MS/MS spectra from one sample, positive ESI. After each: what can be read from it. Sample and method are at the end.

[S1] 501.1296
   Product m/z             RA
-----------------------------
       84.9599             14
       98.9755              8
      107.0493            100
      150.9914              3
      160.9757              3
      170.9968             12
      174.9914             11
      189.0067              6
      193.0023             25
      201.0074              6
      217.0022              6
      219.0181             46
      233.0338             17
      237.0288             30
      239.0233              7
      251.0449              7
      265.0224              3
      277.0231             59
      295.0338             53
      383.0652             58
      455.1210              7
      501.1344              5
Likely metal adduct ion. Estimated probability 0.53. Retention time: 1.9 min.

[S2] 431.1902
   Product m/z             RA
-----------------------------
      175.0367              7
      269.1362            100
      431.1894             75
Mass differences fit C6H10O5 to 269.1362. Tentative composition C18H32NaO10+. Estimated probability 0.59. Retention time: 1.9 min.

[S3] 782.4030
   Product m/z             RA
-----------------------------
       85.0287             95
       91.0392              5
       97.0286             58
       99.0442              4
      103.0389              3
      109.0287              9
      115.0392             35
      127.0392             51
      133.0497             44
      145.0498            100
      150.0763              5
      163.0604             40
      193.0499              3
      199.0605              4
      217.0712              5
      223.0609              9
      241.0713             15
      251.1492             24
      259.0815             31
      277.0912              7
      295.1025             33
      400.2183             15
C32H64NO20+; most likely C16H30O10 as [2M+NH4]+. No structure assigned. Class: Fatty Acyls. Another ion of the same compound would help confirm this. Estimated probability 0.87. Retention time: 2.0 min.

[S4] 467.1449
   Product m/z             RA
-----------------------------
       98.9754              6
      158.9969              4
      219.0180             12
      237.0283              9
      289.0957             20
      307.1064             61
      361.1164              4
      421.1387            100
Likely metal adduct ion. Estimated probability 0.72. Retention time: 2.0 min.

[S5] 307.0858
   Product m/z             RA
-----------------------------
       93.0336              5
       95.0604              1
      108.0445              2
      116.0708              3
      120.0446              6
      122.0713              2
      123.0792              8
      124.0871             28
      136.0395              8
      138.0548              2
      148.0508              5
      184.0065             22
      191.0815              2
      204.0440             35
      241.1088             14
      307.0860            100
[M+H]+ of C13H14N4O3S, probably Cc1cc(C)nc(NS(=O)(=O)c2ccc(NC=O)cc2)n1. Estimated probability 0.73. Retention time: 2.0 min.
Ranked candidates for C13H14N4O3S [M+H]+: Cc1cc(C)nc(NS(=O)(=O)c2ccc(NC=O)cc2)n1 (0.73); not listed (0.27)

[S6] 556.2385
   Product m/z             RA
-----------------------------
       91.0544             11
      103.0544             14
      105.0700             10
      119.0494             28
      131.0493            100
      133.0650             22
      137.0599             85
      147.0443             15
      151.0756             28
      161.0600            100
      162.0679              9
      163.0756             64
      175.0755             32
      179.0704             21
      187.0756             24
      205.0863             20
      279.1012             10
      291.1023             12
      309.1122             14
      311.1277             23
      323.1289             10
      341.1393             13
Tentatively COc1cc(C(OC2OC(CO)C(O)C(O)C2O)C(CO)Oc2ccc(C=CCO)cc2OC)ccc1O or a related isomer (C26H34O12, [M+NH4]+). Estimated probability 0.53. Retention time: 2.0 min.
Ranked candidates for C26H34O12 [M+NH4]+: Citrusin A, COc1cc(C=CCO)ccc1OC(CO)C(O)c1ccc(OC2OC(CO)C(O)C(O)C2O)c(OC)c1 (0.30); COc1ccc(C(OC2OC(CO)C(O)C(O)C2O)C(CO)Oc2ccc(C=CCO)cc2OC)cc1O (0.13); COc1cc(C(OC2OC(CO)C(O)C(O)C2O)C(CO)Oc2ccc(C=CCO)cc2OC)ccc1O (0.11); COc1cc(C(O)C(CO)Oc2ccc(C=CCOC3OC(CO)C(O)C(O)C3O)cc2OC)ccc1O (0.07); COc1cc(C(O)C(COC2OC(CO)C(O)C(O)C2O)Oc2ccc(C=CCO)cc2OC)ccc1O (0.07); not listed (0.32)

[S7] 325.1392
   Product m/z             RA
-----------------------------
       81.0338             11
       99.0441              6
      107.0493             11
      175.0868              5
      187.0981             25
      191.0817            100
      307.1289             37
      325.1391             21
Mass differences fit H2O to 307.1289. [M+H]+ of C15H20N2O6; best candidate, uncertain: Quinoxalinedione + 2Methyl +, Cc1cc2[nH]c(=O)c(=O)n(CC(O)C(O)C(O)CO)c2cc1C. A better scan would help confirm this. Estimated probability 0.66. Retention time: 2.0 min.
Ranked candidates for C15H20N2O6 [M+H]+: Quinoxalinedione + 2Methyl +, Cc1cc2[nH]c(=O)c(=O)n(CC(O)C(O)C(O)CO)c2cc1C (0.66); not listed (0.34)

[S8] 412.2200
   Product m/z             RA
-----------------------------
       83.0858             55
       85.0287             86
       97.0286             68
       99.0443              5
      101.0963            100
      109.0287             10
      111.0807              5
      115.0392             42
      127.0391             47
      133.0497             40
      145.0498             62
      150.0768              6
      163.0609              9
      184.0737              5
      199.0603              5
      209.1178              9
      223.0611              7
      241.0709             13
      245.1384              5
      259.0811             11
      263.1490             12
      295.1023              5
Likely 3-Hexenylvicianoside, CCC=CCCOC1OC(COC2OCC(O)C(O)C2O)C(O)C(O)C1O or a close isomer (C17H30O10, [M+NH4]+). Class: Fatty Acyls. Estimated probability 0.73. Retention time: 2.1 min.
Ranked candidates for C17H30O10 [M+NH4]+: 3-Hexenylvicianoside, CCC=CCCOC1OC(COC2OCC(O)C(O)C2O)C(O)C(O)C1O (0.39); CCC=CCCOC1OC(COC2OC(CO)C(O)C2O)C(O)C(O)C1O (0.09); CCC=CCCOC1OC(COC2OCC(O)(CO)C2O)C(O)C(O)C1O (0.04); not listed (0.48)

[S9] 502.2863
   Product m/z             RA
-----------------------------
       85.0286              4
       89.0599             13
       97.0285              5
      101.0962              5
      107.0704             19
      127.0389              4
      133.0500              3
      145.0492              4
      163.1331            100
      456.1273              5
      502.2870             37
Tentative composition C21H44NO12+. Estimated probability 0.68. Retention time: 2.2 min.

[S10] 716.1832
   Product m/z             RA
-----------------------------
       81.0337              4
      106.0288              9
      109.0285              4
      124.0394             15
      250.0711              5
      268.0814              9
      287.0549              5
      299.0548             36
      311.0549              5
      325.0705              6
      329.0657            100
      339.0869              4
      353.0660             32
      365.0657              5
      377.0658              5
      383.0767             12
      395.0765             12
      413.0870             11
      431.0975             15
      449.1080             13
C33H34NO17+; most likely C33H33NO17 as [M+H]+. No structure assigned. Class: Flavonoids. Estimated probability 0.86. Retention time: 2.2 min.

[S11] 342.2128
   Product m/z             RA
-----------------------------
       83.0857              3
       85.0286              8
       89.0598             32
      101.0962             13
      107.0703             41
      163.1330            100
Likely CCCCOCCOCCOC1OC(CO)C(O)C(O)C1O or a close isomer (C14H28O8, [M+NH4]+). Class: Organooxygen compounds. Estimated probability 0.74. Retention time: 2.2 min.
Ranked candidates for C14H28O8 [M+NH4]+: CCCCOCCOCCOC1OC(CO)C(O)C(O)C1O (0.74); not listed (0.26)

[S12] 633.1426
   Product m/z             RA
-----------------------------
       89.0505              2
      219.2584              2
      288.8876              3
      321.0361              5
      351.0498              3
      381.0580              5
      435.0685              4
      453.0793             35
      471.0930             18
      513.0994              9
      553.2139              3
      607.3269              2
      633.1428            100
Mass differences fit C6H12O6 to 453.0793. Tentatively Lutonarin, O=c1cc(-c2ccc(O)c(O)c2)oc2cc(OC3OC(CO)C(O)C(O)C3O)c(C3OC(CO)C(O)C(O)C3O)c(O)c12 or a related isomer (C27H30O16, [M+Na]+). Class: Flavonoids. Estimated probability 0.53. Retention time: 2.2 min.
Ranked candidates for C27H30O16 [M+Na]+: Lutonarin, O=c1cc(-c2ccc(O)c(O)c2)oc2cc(OC3OC(CO)C(O)C(O)C3O)c(C3OC(CO)C(O)C(O)C3O)c(O)c12 (0.20); Meloside L, O=c1cc(-c2ccc(O)c(O)c2)oc2cc(O)c(C3OC(CO)C(O)C(O)C3OC3OC(CO)C(O)C(O)C3O)c(O)c12 (0.06); 2''-O-Galactopyranosylorientin, O=c1cc(-c2ccc(O)c(O)c2)oc2c(C3OC(CO)C(O)C(O)C3OC3OC(CO)C(O)C(O)C3O)c(O)cc(O)c12 (0.04); not listed (0.70)

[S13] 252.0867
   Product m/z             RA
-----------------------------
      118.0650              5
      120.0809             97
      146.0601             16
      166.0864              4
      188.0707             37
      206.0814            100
Mass differences fit CH2O2 to 206.0814, CH2O2 + H2O to 188.0707. [M+H]+ of C12H13NO5, probably n-carboxyacetyl-d-phenylalanine, O=C(O)CC(=O)NC(Cc1ccccc1)C(=O)O. Estimated probability 0.75. Retention time: 2.2 min.
Ranked candidates for C12H13NO5 [M+H]+: n-carboxyacetyl-d-phenylalanine, O=C(O)CC(=O)NC(Cc1ccccc1)C(=O)O (0.75); not listed (0.25)

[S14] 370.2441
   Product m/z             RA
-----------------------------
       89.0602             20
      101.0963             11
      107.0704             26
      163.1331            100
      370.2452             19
Low-mass fragments fit 163.1331 C8H19O3+, 107.0704 C4H11O3+, 101.0963 C6H13O+, 89.0602 C4H9O2+. Possible markers: 89.0602 (polyethylene glycol unit). Formula candidates: C16H36NO8+, score 0.77. The first would be C16H32O8 as [M+NH4]+. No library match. Retention time: 2.2 min.

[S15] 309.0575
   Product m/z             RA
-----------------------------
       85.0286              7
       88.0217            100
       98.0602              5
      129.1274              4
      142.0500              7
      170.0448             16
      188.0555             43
Low-mass fragments fit 85.0286 C4H5O2+. Formula candidates: C10H17N2O5S2+, score 0.69. The first would be C10H16N2O5S2 as [M+H]+. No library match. Retention time: 2.2 min.

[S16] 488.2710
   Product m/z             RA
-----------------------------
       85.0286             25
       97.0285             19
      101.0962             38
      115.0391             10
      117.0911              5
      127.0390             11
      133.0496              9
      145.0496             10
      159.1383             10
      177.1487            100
Tentative composition C20H42NO12+. Estimated probability 0.70. Retention time: 2.3 min.

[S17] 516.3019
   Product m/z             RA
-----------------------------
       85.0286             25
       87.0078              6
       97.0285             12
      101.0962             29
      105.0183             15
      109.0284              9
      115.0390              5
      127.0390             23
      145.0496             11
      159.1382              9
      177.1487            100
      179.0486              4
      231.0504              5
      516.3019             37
C22H46NO12+; most likely C22H42O12 as [M+NH4]+. No structure assigned. Estimated probability 0.86. Retention time: 2.3 min.

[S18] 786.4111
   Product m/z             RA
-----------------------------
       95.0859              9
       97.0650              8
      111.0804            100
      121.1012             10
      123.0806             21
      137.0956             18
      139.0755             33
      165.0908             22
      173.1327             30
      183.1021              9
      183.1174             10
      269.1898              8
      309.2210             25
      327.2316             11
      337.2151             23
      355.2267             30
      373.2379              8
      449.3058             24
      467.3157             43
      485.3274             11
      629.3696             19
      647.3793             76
Low-mass fragments fit 173.1327 C13H17+, 123.0806 C8H11O+, 111.0804 C7H11O+, 97.0650 C6H9O+, 95.0859 C7H11+. Formula: undetermined. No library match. Retention time: 2.4 min.

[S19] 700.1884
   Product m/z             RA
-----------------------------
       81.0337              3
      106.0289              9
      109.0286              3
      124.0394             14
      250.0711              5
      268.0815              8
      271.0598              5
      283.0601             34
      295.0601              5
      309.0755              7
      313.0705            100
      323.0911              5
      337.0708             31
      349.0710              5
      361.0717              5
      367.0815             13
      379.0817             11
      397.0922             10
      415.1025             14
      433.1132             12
C33H34NO16+; most likely C33H33NO16 as [M+H]+. No structure assigned. Estimated probability 0.83. Retention time: 2.4 min.

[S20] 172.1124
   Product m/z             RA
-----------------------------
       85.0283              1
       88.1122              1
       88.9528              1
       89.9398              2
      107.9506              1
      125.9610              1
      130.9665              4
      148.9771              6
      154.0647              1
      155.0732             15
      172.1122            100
Tentative composition C12H14N+. Retention time: 2.4 min.

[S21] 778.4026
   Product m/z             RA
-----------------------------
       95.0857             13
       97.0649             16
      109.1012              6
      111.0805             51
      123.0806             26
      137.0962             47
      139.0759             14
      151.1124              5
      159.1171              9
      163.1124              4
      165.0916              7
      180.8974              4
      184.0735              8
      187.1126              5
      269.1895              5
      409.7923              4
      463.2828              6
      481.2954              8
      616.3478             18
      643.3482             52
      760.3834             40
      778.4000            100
Mass differences fit C6H10O5 to 616.3478. Low-mass fragments fit 165.0916 C10H13O2+, 159.1171 C12H15+, 139.0759 C8H11O2+, 137.0962 C9H13O+, 123.0806 C8H11O+, 111.0805 C7H11O+, 97.0649 C6H9O+, 95.0857 C7H11+. Formula: undetermined. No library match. Retention time: 2.4 min.

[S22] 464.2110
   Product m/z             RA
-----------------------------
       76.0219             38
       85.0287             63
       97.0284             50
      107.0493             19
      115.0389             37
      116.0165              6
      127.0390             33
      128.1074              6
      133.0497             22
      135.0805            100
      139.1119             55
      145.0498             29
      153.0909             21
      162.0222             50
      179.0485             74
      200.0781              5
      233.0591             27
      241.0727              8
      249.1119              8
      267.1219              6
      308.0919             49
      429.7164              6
Low-mass fragments fit 145.0498 C6H9O4+, 139.1119 C9H15O+, 135.0805 C9H11O+, 127.0390 C6H7O3+, 115.0389 C5H7O3+, 107.0493 C7H7O+, 97.0284 C5H5O2+, 85.0287 C4H5O2+. Formula: undetermined. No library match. Retention time: 2.4 min.

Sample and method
Sample origin: Cucumis melo
MS platform: Q Exactive
Run details: treatment: uninoculated control; material: root, start section; time: 5 days
Title: bacterized roots
